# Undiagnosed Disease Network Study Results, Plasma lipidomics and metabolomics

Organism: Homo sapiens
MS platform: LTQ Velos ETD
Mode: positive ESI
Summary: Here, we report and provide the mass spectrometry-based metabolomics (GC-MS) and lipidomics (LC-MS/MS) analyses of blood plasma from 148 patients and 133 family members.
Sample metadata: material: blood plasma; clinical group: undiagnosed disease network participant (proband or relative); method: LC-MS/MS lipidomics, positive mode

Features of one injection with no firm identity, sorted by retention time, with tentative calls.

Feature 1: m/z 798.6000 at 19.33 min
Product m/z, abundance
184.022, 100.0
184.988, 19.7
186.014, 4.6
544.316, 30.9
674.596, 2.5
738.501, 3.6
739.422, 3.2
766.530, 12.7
Best ion formula, uncertain: C45H85NO8P+. A better scan would help confirm this.

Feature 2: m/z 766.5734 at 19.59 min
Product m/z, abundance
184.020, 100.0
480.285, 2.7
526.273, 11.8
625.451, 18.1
Best ion formula, uncertain: C44H81NO7P+. Much of the strong signal is not assigned to this ion.

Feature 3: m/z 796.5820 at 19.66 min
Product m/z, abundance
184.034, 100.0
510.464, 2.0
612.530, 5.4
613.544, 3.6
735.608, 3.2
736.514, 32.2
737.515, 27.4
The ion is C45H83NO8P+. A better scan would help confirm this.
